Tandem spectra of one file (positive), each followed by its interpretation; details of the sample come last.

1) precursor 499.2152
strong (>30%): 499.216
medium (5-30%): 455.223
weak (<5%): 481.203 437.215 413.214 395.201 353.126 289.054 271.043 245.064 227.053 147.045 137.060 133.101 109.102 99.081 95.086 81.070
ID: Likely formula C22H36O11 ([M+Na]+, ion C22H36NaO11+). Energy setting: 27.5.

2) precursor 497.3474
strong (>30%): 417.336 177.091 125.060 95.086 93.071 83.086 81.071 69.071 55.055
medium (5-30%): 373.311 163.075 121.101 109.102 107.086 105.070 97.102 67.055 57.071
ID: Low-mass fragments fit 125.060 C7H9O2+, 121.101 C9H13+, 109.102 C8H13+, 107.086 C8H11+, 105.070 C8H9+, 97.102 C7H13+, 95.086 C7H11+, 93.071 C7H9+, 83.086 C6H11+. Energy setting: 27.5.

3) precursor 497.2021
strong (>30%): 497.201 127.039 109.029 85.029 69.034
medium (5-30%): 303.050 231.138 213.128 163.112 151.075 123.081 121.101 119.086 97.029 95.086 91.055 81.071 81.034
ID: Likely formula C24H32O11 ([M+H]+, ion C24H33O11+). Estimated probability 0.72. Energy setting: 27.5.
Annotated peaks: m/z 69.034 C4H5O+ | m/z 81.034 C5H5O+ | m/z 81.071 C6H9+ | m/z 85.029 C4H5O2+ | m/z 91.055 C7H7+ | m/z 95.086 C7H11+ | m/z 97.029 C5H5O2+ | m/z 109.029 C6H5O2+ | m/z 119.086 C9H11+ | m/z 121.101 C9H13+ | m/z 123.081 C8H11O+ | m/z 127.039 C6H7O3+ | m/z 151.075 C9H11O2+ | m/z 163.112 C11H15O+ | m/z 213.128 C15H17O+ | m/z 231.138 C15H19O2+ | m/z 497.201 precursor

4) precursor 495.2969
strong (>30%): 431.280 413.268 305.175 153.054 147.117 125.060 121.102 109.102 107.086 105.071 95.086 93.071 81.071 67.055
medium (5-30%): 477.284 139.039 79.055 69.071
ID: Likely CC(CNc1ccc([N+](=O)[O-])c2nonc12)C1CCC2C3CC=C4CC(O)CCC4(C)C3CCC12C (C28H38N4O4, [M+H]+). Estimated probability 0.71. Energy setting: 27.5.
Ranked candidates for C28H38N4O4 [M+H]+: CC(CNc1ccc([N+](=O)[O-])c2nonc12)C1CCC2C3CC=C4CC(O)CCC4(C)C3CCC12C 0.71 | none of these 0.29
Annotated peaks: m/z 67.055 C5H7+ | m/z 69.071 C5H9+ | m/z 79.055 C6H7+ | m/z 81.071 C6H9+ | m/z 93.071 C7H9+ | m/z 95.086 C7H11+ | m/z 105.071 C8H9+ | m/z 107.086 C8H11+ | m/z 109.102 C8H13+ | m/z 121.102 C9H13+ | m/z 125.060 C7H9O2+ | m/z 139.039 C7H7O3+ | m/z 147.117 C11H15+ | m/z 153.054 C8H9O3+ | m/z 305.175 C18H25O4+ | m/z 413.268 C24H35N3O3+•

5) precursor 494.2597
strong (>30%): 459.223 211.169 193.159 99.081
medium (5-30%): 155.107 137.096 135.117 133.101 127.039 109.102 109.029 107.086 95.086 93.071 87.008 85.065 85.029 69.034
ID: Likely formula C22H36O11 ([M+NH4]+, ion C22H40NO11+). Estimated probability 0.84. Energy setting: 27.5.
Annotated peaks: m/z 69.034 C4H5O+ | m/z 85.029 C4H5O2+ | m/z 85.065 C5H9O+ | m/z 87.008 C3H3O3+ | m/z 93.071 C7H9+ | m/z 95.086 C7H11+ | m/z 99.081 C6H11O+ | m/z 107.086 C8H11+ | m/z 109.029 C6H5O2+ | m/z 109.102 C8H13+ | m/z 127.039 C6H7O3+ | m/z 133.101 C10H13+ | m/z 135.117 C10H15+ | m/z 137.096 C9H13O+ | m/z 155.107 C9H15O2+ | m/z 193.159 C13H21O+ | m/z 211.169 C13H23O2+ | m/z 459.223 C22H35O10+ (loss of H2O + NH3)

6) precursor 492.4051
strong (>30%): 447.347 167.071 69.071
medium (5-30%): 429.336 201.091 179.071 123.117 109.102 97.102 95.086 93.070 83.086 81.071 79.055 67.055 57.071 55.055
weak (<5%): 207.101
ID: Likely formula C30H50O4 ([M+NH4]+, ion C30H54NO4+). Class: Prenol lipids. Estimated probability 0.74. Energy setting: 27.5.
Annotated peaks: m/z 55.055 C4H7+ | m/z 57.071 C4H9+ | m/z 67.055 C5H7+ | m/z 69.071 C5H9+ | m/z 79.055 C6H7+ | m/z 81.071 C6H9+ | m/z 83.086 C6H11+ | m/z 93.070 C7H9+ | m/z 95.086 C7H11+ | m/z 97.102 C7H13+ | m/z 109.102 C8H13+ | m/z 123.117 C9H15+ | m/z 167.071 C9H11O3+ | m/z 179.071 C10H11O3+ | m/z 201.091 C13H13O2+ | m/z 447.347 C28H47O4+ (loss of C2H7N)

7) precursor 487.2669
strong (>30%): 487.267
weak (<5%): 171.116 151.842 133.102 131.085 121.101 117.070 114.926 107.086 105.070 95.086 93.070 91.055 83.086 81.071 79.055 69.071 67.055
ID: Tentative composition C26H40NaO7+. Estimated probability 0.61. Energy setting: 27.5.
Annotated peaks: m/z 67.055 C5H7+ | m/z 69.071 C5H9+ | m/z 79.055 C6H7+ | m/z 81.071 C6H9+ | m/z 83.086 C6H11+ | m/z 91.055 C7H7+ | m/z 93.070 C7H9+ | m/z 95.086 C7H11+ | m/z 105.070 C8H9+ | m/z 107.086 C8H11+ | m/z 117.070 C9H9+ | m/z 121.101 C9H13+ | m/z 131.085 C10H11+ | m/z 133.102 C10H13+ | m/z 487.267 precursor

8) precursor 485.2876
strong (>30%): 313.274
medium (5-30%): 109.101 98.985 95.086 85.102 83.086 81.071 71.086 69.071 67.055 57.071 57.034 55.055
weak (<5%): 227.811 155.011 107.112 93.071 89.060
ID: Ion formula C22H46O9P+; adduct and structure open. Energy setting: 27.5.

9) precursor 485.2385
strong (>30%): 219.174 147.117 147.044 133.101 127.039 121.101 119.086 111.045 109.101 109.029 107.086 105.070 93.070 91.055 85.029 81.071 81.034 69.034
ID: Likely formula C24H36O10 ([M+H]+, ion C24H37O10+). Estimated probability 0.71. Energy setting: 27.5.
Annotated peaks: m/z 69.034 C4H5O+ | m/z 81.034 C5H5O+ | m/z 81.071 C6H9+ | m/z 85.029 C4H5O2+ | m/z 91.055 C7H7+ | m/z 93.070 C7H9+ | m/z 105.070 C8H9+ | m/z 107.086 C8H11+ | m/z 109.029 C6H5O2+ | m/z 109.101 C8H13+ | m/z 111.045 C6H7O2+ | m/z 119.086 C9H11+ | m/z 121.101 C9H13+ | m/z 127.039 C6H7O3+ | m/z 133.101 C10H13+ | m/z 147.044 C9H7O2+ | m/z 147.117 C11H15+ | m/z 219.174 C15H23O+

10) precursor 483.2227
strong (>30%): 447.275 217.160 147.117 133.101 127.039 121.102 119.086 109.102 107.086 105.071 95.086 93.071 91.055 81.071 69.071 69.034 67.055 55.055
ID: Tentative composition C24H35O10+. The call may need more than this one scan. Estimated probability 0.75. Energy setting: 27.5.
Annotated peaks: m/z 55.055 C4H7+ | m/z 67.055 C5H7+ | m/z 69.034 C4H5O+ | m/z 69.071 C5H9+ | m/z 81.071 C6H9+ | m/z 91.055 C7H7+ | m/z 93.071 C7H9+ | m/z 95.086 C7H11+ | m/z 105.071 C8H9+ | m/z 107.086 C8H11+ | m/z 109.102 C8H13+ | m/z 119.086 C9H11+ | m/z 121.102 C9H13+ | m/z 127.039 C6H7O3+ | m/z 133.101 C10H13+ | m/z 147.117 C11H15+ | m/z 217.160 C15H21O+

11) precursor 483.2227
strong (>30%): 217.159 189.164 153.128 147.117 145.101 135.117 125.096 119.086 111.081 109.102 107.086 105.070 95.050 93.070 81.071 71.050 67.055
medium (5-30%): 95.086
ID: Tentative composition C24H35O10+. Estimated probability 0.63. Energy setting: 27.5.
Annotated peaks: m/z 67.055 C5H7+ | m/z 71.050 C4H7O+ | m/z 81.071 C6H9+ | m/z 93.070 C7H9+ | m/z 95.050 C6H7O+ | m/z 95.086 C7H11+ | m/z 105.070 C8H9+ | m/z 107.086 C8H11+ | m/z 109.102 C8H13+ | m/z 111.081 C7H11O+ | m/z 119.086 C9H11+ | m/z 125.096 C8H13O+ | m/z 135.117 C10H15+ | m/z 145.101 C11H13+ | m/z 147.117 C11H15+ | m/z 153.128 C10H17O+ | m/z 189.164 C14H21+ | m/z 217.159 C15H21O+

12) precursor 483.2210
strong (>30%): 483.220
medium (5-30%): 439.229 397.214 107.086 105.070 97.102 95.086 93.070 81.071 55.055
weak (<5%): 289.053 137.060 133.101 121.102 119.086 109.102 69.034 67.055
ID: Low-mass fragments fit 137.060 C8H9O2+, 133.101 C10H13+, 121.102 C9H13+, 119.086 C9H11+, 109.102 C8H13+, 107.086 C8H11+, 105.070 C8H9+, 97.102 C7H13+, 95.086 C7H11+, 93.070 C7H9+. Energy setting: 27.5.

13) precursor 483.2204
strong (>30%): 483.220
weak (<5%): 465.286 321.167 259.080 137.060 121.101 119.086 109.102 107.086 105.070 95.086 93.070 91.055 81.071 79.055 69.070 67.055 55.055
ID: Low-mass fragments fit 121.101 C9H13+, 119.086 C9H11+, 109.102 C8H13+, 107.086 C8H11+, 105.070 C8H9+, 95.086 C7H11+, 93.070 C7H9+, 91.055 C7H7+, 69.070 C5H9+. Often a marker: 91.055 (benzyl or tropylium); isomers are possible. Energy setting: 27.5.

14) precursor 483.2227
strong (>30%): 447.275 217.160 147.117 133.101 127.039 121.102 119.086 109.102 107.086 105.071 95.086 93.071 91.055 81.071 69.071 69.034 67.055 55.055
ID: Tentative composition C24H35O10+. The call may need more than this one scan. Estimated probability 0.75. Energy setting: 27.5.
Annotated peaks: m/z 55.055 C4H7+ | m/z 67.055 C5H7+ | m/z 69.034 C4H5O+ | m/z 69.071 C5H9+ | m/z 81.071 C6H9+ | m/z 91.055 C7H7+ | m/z 93.071 C7H9+ | m/z 95.086 C7H11+ | m/z 105.071 C8H9+ | m/z 107.086 C8H11+ | m/z 109.102 C8H13+ | m/z 119.086 C9H11+ | m/z 121.102 C9H13+ | m/z 127.039 C6H7O3+ | m/z 133.101 C10H13+ | m/z 147.117 C11H15+ | m/z 217.160 C15H21O+

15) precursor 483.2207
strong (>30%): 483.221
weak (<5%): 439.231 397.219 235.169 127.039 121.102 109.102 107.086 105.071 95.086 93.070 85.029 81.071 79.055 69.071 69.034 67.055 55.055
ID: Precursor loses CO2 to 439.231. Low-mass fragments fit 127.039 C6H7O3+, 121.102 C9H13+, 109.102 C8H13+, 107.086 C8H11+, 105.071 C8H9+, 95.086 C7H11+, 93.070 C7H9+, 85.029 C4H5O2+, 79.055 C6H7+. Energy setting: 27.5.

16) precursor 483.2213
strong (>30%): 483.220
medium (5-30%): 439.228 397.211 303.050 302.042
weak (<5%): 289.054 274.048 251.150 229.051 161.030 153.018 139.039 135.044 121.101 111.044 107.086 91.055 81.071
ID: Low-mass fragments fit 153.018 C7H5O4+, 121.101 C9H13+, 111.044 C6H7O2+, 107.086 C8H11+, 91.055 C7H7+. Energy setting: 27.5.

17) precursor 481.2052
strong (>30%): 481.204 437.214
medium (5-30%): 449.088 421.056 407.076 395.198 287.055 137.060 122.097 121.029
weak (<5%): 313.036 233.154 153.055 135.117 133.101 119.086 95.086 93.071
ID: Low-mass fragments fit 153.055 C8H9O3+, 135.117 C10H15+, 133.101 C10H13+, 122.097 C8H12N+, 119.086 C9H11+, 95.086 C7H11+, 93.071 C7H9+. Energy setting: 27.5.

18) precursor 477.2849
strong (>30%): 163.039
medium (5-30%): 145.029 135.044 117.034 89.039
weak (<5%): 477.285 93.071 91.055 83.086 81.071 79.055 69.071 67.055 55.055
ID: Tentative composition C27H41O7+. Estimated probability 0.73. Energy setting: 27.5.
Ranked candidates for C27H40O7 [M+H]+: O=C(O)CCCCCCCCCCCCCCCCC(=O)OC(=O)C=Cc1ccc(O)c(O)c1 (in silico) 0.08 | O=C(O)CCCCCCCC1OC1CCCCCCCCOC(=O)C=Cc1ccc(O)c(O)c1 (in silico) 0.03 | none of these 0.89
Annotated peaks: m/z 89.039 C7H5+ | m/z 117.034 C8H5O+ | m/z 135.044 C8H7O2+ | m/z 145.029 C9H5O2+ | m/z 163.039 C9H7O3+ | m/z 477.285 precursor

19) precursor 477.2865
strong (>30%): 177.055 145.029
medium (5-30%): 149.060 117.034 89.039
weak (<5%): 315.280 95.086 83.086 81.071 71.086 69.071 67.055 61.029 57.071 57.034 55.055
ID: Low-mass fragments fit 89.039 C7H5+. Candidate ion formulas, none certain: C28H37N4O3+ 0.17. Energy setting: 27.5.

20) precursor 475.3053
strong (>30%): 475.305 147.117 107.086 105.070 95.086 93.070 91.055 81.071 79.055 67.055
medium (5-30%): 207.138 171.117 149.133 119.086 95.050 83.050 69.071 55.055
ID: Tentative composition C28H43O6+. Estimated probability 0.59. Energy setting: 27.5.
Annotated peaks: m/z 55.055 C4H7+ | m/z 67.055 C5H7+ | m/z 69.071 C5H9+ | m/z 79.055 C6H7+ | m/z 81.071 C6H9+ | m/z 83.050 C5H7O+ | m/z 91.055 C7H7+ | m/z 93.070 C7H9+ | m/z 95.050 C6H7O+ | m/z 95.086 C7H11+ | m/z 105.070 C8H9+ | m/z 107.086 C8H11+ | m/z 119.086 C9H11+ | m/z 147.117 C11H15+ | m/z 149.133 C11H17+ | m/z 171.117 C13H15+ | m/z 207.138 C13H19O2+ | m/z 475.305 precursor

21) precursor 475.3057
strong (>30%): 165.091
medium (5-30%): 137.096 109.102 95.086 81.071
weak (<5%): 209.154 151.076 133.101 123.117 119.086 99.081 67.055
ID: Tentative composition C28H43O6+. Estimated probability 0.63. Energy setting: 27.5.
Annotated peaks: m/z 67.055 C5H7+ | m/z 81.071 C6H9+ | m/z 95.086 C7H11+ | m/z 109.102 C8H13+ | m/z 137.096 C9H13O+ | m/z 165.091 C10H13O2+

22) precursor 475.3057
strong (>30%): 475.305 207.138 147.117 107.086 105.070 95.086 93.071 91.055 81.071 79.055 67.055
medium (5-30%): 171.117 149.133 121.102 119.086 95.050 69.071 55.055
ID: Tentative composition C28H43O6+. Estimated probability 0.59. Energy setting: 27.5.
Annotated peaks: m/z 55.055 C4H7+ | m/z 67.055 C5H7+ | m/z 69.071 C5H9+ | m/z 79.055 C6H7+ | m/z 81.071 C6H9+ | m/z 91.055 C7H7+ | m/z 93.071 C7H9+ | m/z 95.050 C6H7O+ | m/z 95.086 C7H11+ | m/z 105.070 C8H9+ | m/z 107.086 C8H11+ | m/z 119.086 C9H11+ | m/z 121.102 C9H13+ | m/z 147.117 C11H15+ | m/z 149.133 C11H17+ | m/z 171.117 C13H15+ | m/z 207.138 C13H19O2+ | m/z 475.305 precursor

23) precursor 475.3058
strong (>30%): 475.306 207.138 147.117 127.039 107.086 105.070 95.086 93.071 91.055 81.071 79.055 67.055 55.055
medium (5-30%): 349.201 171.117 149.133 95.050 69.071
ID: Tentative composition C28H43O6+. Estimated probability 0.59. Energy setting: 27.5.
Annotated peaks: m/z 55.055 C4H7+ | m/z 67.055 C5H7+ | m/z 69.071 C5H9+ | m/z 79.055 C6H7+ | m/z 81.071 C6H9+ | m/z 91.055 C7H7+ | m/z 93.071 C7H9+ | m/z 95.050 C6H7O+ | m/z 95.086 C7H11+ | m/z 105.070 C8H9+ | m/z 107.086 C8H11+ | m/z 127.039 C6H7O3+ | m/z 147.117 C11H15+ | m/z 149.133 C11H17+ | m/z 171.117 C13H15+ | m/z 207.138 C13H19O2+ | m/z 475.306 precursor

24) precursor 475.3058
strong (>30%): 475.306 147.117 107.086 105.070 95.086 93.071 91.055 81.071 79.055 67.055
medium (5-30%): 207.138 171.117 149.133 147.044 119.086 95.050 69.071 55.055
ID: Tentative composition C28H43O6+. Estimated probability 0.59. Energy setting: 27.5.
Annotated peaks: m/z 55.055 C4H7+ | m/z 67.055 C5H7+ | m/z 69.071 C5H9+ | m/z 79.055 C6H7+ | m/z 81.071 C6H9+ | m/z 91.055 C7H7+ | m/z 93.071 C7H9+ | m/z 95.050 C6H7O+ | m/z 95.086 C7H11+ | m/z 105.070 C8H9+ | m/z 107.086 C8H11+ | m/z 119.086 C9H11+ | m/z 147.044 C9H7O2+ | m/z 147.117 C11H15+ | m/z 149.133 C11H17+ | m/z 171.117 C13H15+ | m/z 207.138 C13H19O2+ | m/z 475.306 precursor

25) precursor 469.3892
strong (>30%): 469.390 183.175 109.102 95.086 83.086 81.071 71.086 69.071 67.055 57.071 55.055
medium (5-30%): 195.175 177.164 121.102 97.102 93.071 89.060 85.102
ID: Tentative composition C28H53O5+. Energy setting: 27.5.
Annotated peaks: m/z 55.055 C4H7+ | m/z 57.071 C4H9+ | m/z 67.055 C5H7+ | m/z 69.071 C5H9+ | m/z 71.086 C5H11+ | m/z 81.071 C6H9+ | m/z 83.086 C6H11+ | m/z 85.102 C6H13+ | m/z 93.071 C7H9+ | m/z 95.086 C7H11+ | m/z 97.102 C7H13+ | m/z 109.102 C8H13+ | m/z 121.102 C9H13+ | m/z 177.164 C13H21+ | m/z 183.175 C12H23O+ | m/z 195.175 C13H23O+ | m/z 469.390 precursor

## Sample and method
Study organism: Nephrolepis auriculata
Mass spectrometer: Q Exactive
Project: Reference metabolome of Nephrolepis auriculata, several tissues, redundant spectra removed
